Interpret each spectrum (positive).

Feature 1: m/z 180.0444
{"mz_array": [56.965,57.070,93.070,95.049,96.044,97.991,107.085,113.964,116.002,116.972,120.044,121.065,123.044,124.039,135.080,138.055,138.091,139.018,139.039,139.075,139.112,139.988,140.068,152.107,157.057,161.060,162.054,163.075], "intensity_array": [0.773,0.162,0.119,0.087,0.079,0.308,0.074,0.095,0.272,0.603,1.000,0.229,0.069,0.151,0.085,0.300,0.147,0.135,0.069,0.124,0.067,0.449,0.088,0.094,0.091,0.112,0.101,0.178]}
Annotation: Fragments with one fitting formula: 57.070 C4H9+. Retention time: 428 s.

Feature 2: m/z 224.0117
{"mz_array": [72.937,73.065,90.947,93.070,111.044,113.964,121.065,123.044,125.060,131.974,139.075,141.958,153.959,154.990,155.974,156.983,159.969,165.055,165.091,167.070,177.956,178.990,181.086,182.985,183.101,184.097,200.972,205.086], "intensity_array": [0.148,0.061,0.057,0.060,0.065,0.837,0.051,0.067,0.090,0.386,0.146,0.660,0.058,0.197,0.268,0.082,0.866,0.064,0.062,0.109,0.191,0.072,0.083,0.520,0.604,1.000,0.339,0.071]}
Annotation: Reads as iron adduct ion (FeC7H10N3O2+). Retention time: 421 s.

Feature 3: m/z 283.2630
{"mz_array": [57.070,67.054,69.070,71.049,71.086,81.070,83.086,85.101,89.060,93.070,95.085,97.101,101.060,107.086,109.101,121.101,123.117,135.117,149.132,242.076,242.247,265.253,283.262], "intensity_array": [0.182,0.065,0.200,0.046,0.157,0.234,0.210,0.043,0.066,0.149,0.173,0.145,0.040,0.073,0.153,0.121,0.044,0.128,0.043,1.000,0.045,0.045,0.230], "annotation": ["C4H9+","C5H7+","C5H9+","C4H7O+","C5H11+","C6H9+","C6H11+","C6H13+","","C7H9+","C7H11+","C7H13+","C5H9O2+","C8H11+","C8H13+","C9H13+","C9H15+","C10H15+","C11H17+","","","C18H33O+ (H2O lost)","C18H35O2+ (precursor)"]}
Annotation: Composition C18H35O2+; not identified further. Class: Fatty Acyls. Retention time: 425 s.

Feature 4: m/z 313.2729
{"mz_array": [57.034,57.070,67.054,69.070,71.086,81.070,83.085,85.101,91.054,92.057,95.049,95.085,97.101,107.085,109.101,123.117,149.023,248.899,268.097,273.075,313.273], "intensity_array": [0.110,0.398,0.068,0.107,0.337,0.179,0.152,0.227,0.786,0.034,0.054,0.217,0.065,0.031,0.123,0.081,0.324,0.067,0.035,0.133,1.000], "annotation": ["C3H5O+","C4H9+","C5H7+","C5H9+","C5H11+","C6H9+","C6H11+","C6H13+","C7H7+","","C6H7O+","C7H11+","C7H13+","C8H11+","C8H13+","C9H15+","","","","","C19H37O3+ (precursor)"]}
Annotation: A weak lead: MG 16:0, C19H38O4, [M+H-H2O]+. Retention time: 429 s.

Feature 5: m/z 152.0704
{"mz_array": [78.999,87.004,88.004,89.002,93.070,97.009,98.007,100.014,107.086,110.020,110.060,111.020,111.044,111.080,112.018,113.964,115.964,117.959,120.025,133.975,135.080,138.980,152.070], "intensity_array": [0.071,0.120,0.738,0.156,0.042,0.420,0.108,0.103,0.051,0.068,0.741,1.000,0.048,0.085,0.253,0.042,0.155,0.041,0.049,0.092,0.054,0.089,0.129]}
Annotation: Best ion formula, uncertain: C8H10NO2+. Much of the strong signal is not assigned to this ion. Retention time: 435 s.

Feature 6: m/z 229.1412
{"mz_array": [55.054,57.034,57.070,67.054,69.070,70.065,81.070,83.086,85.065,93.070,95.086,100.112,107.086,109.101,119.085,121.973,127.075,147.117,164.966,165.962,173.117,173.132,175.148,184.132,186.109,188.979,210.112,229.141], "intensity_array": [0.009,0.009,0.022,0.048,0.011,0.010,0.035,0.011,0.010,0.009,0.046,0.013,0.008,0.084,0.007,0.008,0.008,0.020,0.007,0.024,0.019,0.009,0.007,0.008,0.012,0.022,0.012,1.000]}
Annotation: Fragments with one fitting formula: 173.117 C9H17O3+, 127.075 C7H11O2+, 100.112 C6H14N+, 70.065 C4H8N+, 57.070 C4H9+. Retention time: 426 s.

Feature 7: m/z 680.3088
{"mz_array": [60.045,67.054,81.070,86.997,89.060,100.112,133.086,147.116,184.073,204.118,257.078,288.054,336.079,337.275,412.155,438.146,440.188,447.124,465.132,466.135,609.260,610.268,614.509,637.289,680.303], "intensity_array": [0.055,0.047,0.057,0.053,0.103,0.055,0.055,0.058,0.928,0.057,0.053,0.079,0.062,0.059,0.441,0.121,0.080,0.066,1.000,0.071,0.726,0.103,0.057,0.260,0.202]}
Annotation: Fragments with one fitting formula: 147.116 C11H15+, 133.086 C6H13O3+, 100.112 C6H14N+, 89.060 C4H9O2+, 81.070 C6H9+, 60.045 C2H6NO+. Retention time: 421 s.

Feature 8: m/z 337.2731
{"mz_array": [55.054,57.034,57.070,67.054,69.070,79.054,81.070,83.085,91.054,93.070,95.085,97.101,105.070,107.085,109.101,121.101,123.117,133.101,147.116,212.972,226.951,231.955,240.967,258.976,281.994,293.172,315.066,337.271], "intensity_array": [0.197,0.140,0.086,0.365,0.304,0.102,0.563,0.173,0.061,0.140,0.449,0.108,0.100,0.074,0.235,0.089,0.143,0.079,0.070,0.074,0.153,0.185,0.340,0.063,0.098,0.125,0.086,1.000], "annotation": ["C4H7+","C3H5O+","C4H9+","C5H7+","C5H9+","C6H7+","C6H9+","C6H11+","C7H7+","C7H9+","C7H11+","C7H13+","C8H9+","C8H11+","C8H13+","C9H13+","C9H15+","C10H13+","C11H15+","","","","","","","","","C21H37O3+ (precursor)"]}
Annotation: A weak lead: MG 18:2, C21H38O4, [M+H-H2O]+. Retention time: 422 s.

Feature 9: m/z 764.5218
{"mz_array": [67.054,71.086,81.070,83.086,86.096,95.085,109.101,116.107,120.966,125.000,164.008,184.073,185.077,186.078,195.003,306.279,313.274,337.273,339.288,426.239,428.253,457.232,458.235,459.248,575.504,764.513], "intensity_array": [0.074,0.045,0.095,0.048,0.121,0.091,0.043,0.046,0.367,0.055,0.093,1.000,0.259,0.188,0.056,0.049,0.096,0.128,0.108,0.106,0.045,0.225,0.094,0.278,0.166,0.048], "annotation": ["C5H7+","C5H11+","C6H9+","C6H11+","C5H12N+","C7H11+","C8H13+","C6H14NO+","","","C2H8NNaO4P+","","","","C3H9NaO6P+","C20H36NO+","C19H37O3+","C21H37O3+","C21H39O3+","C22H37NO5P+","C20H40NNaO5P+","C21H39NaO7P+","","C21H41NaO7P+","C37H67O4+","C41H76NNaO8P+ (precursor)"]}
Annotation: Best ion formula, uncertain: C41H76NNaO8P+. Another ion of the same compound would help confirm this. Retention time: 431 s.

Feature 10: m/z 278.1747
{"mz_array": [57.070,67.054,69.070,81.070,93.070,95.049,95.085,97.101,105.070,107.085,109.101,121.101,123.117,140.034,147.117,149.023,154.050,163.148,180.110,182.081,208.096,217.086,219.056,235.169,236.172,237.175,261.076,278.175], "intensity_array": [0.047,0.060,0.027,0.072,0.048,0.068,0.086,0.032,0.026,0.035,0.056,0.039,0.033,0.166,0.025,0.138,0.066,0.028,0.025,0.034,0.032,0.053,0.051,0.045,0.177,0.026,0.039,1.000], "annotation": ["C4H9+","C5H7+","C5H9+","C6H9+","C7H9+","C6H7O+","C7H11+","C7H13+","C8H9+","C8H11+","C8H13+","C9H13+","C9H15+","C6H6NO3+","C11H15+","C8H5O3+","C7H8NO3+","C12H19+","","C9H12NO3+ (C7H12 lost)","C11H14NO3+ (C5H10 lost)","","","C15H23O2+ (HNCO lost)","","","","C16H24NO3+ (precursor)"]}
Annotation: C16H24NO3+; most likely C16H23NO3 as [M+H]+. No structure assigned. Retention time: 429 s.
Ranked candidates for C16H23NO3 [M+H]+: 11% Cordypyridone B, C=CC1(C)CC(C)CC(C)C1c1c(O)ccn(O)c1=O; 4% C=CCC1CC(C)CC(C)C1c1c(O)ccn(O)c1=O; 3% CC1CC(C)C2c3c(ccn(O)c3=O)OC(C)C2(C)C1; 82% none of these

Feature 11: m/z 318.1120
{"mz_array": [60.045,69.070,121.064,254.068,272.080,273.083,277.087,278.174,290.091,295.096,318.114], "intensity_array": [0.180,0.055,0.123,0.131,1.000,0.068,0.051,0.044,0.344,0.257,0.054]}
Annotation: Fragments with one fitting formula: 121.064 C8H9O+, 69.070 C5H9+, 60.045 C2H6NO+. Retention time: 423 s.

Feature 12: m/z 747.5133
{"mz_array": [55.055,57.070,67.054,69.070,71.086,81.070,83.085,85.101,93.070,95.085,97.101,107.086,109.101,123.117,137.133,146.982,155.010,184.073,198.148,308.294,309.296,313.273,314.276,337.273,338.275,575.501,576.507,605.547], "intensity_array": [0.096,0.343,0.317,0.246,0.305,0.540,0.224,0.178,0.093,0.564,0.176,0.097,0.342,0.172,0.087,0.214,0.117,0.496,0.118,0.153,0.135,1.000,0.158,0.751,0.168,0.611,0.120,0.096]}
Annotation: Candidate ion formulas, none certain: C42H71N2O9+ (86% of fragment height). Fragments with one fitting formula: 137.133 C10H17+, 123.117 C9H15+, 109.101 C8H13+, 107.086 C8H11+, 97.101 C7H13+, 95.085 C7H11+, 93.070 C7H9+, 85.101 C6H13+, 83.085 C6H11+, 81.070 C6H9+, 71.086 C5H11+, 69.070 C5H9+, 67.054 C5H7+, 57.070 C4H9+, 55.055 C4H7+. Retention time: 431 s.

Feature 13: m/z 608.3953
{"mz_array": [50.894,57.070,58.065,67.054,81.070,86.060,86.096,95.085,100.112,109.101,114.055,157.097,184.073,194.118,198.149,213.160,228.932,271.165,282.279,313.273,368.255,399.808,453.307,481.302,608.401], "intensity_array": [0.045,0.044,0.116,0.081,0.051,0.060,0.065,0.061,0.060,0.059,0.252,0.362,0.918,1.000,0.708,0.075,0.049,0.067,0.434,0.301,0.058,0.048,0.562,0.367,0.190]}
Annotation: Fragments with one fitting formula: 157.097 C7H13N2O2+, 114.055 C5H8NO2+, 109.101 C8H13+, 100.112 C6H14N+, 95.085 C7H11+, 86.096 C5H12N+, 86.060 C4H8NO+, 81.070 C6H9+, 67.054 C5H7+, 58.065 C3H8N+. Retention time: 418 s.

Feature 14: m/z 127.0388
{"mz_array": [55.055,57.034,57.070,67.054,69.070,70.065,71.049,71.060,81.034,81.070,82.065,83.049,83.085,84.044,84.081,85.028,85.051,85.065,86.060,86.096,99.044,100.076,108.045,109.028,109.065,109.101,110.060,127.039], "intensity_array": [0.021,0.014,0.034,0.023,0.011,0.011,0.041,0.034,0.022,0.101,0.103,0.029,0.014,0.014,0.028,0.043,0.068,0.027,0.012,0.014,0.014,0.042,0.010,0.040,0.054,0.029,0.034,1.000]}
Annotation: Precursor loses H2O to 109.028, C2H2O to 85.028, CO2 to 83.049, CH2O2 to 81.034. Fragments with one fitting formula: 109.028 C6H5O2+, 99.044 C5H7O2+, 85.028 C4H5O2+, 83.049 C5H7O+, 81.034 C5H5O+, 71.049 C4H7O+, 67.054 C5H7+, 57.034 C3H5O+, 55.055 C4H7+. Retention time: 435 s.

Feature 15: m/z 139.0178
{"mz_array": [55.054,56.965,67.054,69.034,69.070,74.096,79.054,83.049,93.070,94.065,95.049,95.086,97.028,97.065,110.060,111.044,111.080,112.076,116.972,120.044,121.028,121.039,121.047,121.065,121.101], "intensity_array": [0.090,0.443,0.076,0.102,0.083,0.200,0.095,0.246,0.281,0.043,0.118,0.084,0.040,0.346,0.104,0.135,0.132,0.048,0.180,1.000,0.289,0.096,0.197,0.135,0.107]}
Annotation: Fragments with one fitting formula: 55.054 C4H7+. Retention time: 423 s.

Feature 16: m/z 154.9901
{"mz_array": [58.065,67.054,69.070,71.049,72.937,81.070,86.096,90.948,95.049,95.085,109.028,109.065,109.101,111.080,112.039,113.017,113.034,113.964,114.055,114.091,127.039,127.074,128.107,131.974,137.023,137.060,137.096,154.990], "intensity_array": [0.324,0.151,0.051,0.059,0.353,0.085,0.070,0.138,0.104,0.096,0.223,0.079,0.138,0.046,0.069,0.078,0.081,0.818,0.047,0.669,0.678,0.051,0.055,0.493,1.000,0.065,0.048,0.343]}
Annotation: Reads as iron adduct ion (FeC4H7N2O+). A better scan would help confirm this. Retention time: 431 s.

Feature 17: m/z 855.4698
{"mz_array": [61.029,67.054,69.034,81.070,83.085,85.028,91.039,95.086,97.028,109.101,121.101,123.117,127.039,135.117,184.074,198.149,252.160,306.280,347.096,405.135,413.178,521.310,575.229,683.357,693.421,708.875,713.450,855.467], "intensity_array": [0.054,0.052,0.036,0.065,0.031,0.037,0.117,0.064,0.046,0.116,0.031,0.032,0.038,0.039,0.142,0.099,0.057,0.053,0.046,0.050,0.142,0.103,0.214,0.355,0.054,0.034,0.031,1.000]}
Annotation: Fragments with one fitting formula: 135.117 C10H15+, 127.039 C6H7O3+, 123.117 C9H15+, 121.101 C9H13+, 109.101 C8H13+, 97.028 C5H5O2+, 95.086 C7H11+, 91.039 C3H7O3+, 85.028 C4H5O2+, 83.085 C6H11+, 81.070 C6H9+, 69.034 C4H5O+, 67.054 C5H7+, 61.029 C2H5O2+. Retention time: 422 s.

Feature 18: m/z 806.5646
{"mz_array": [67.054,69.070,81.070,83.085,86.096,95.085,109.101,146.982,184.073,601.519,623.499,624.503,747.491,748.493,806.565], "intensity_array": [0.079,0.063,0.103,0.054,0.441,0.103,0.047,1.000,0.211,0.092,0.315,0.078,0.205,0.054,0.192], "annotation": ["C5H7+","C5H9+","C6H9+","C6H11+","C5H12N+","C7H11+","C8H13+","C2H5NaO4P+","","C39H69O4+","","","C41H73NaO8P+ (C3H9N lost)","","C44H82NNaO8P+ (precursor)"]}
Annotation: C44H82NNaO8P+; most likely C44H82NO8P as [M+Na]+. No structure assigned. Class: Glycerophospholipids. Retention time: 430 s.

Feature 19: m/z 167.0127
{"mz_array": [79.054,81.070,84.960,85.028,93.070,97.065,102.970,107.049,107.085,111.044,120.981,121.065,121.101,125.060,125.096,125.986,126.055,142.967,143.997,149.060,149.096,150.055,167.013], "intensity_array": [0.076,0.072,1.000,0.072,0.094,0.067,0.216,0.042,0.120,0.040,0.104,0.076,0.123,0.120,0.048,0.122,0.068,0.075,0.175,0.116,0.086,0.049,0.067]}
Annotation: Best ion formula, uncertain: C11H3O2+. May be an in-source fragment. Much of the strong signal is not assigned to this ion. Retention time: 428 s.

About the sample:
Acquired on: Q Exactive
Method: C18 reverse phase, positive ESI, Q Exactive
Run type: blank
Title: Chemical and Genetic Fungal Diversity
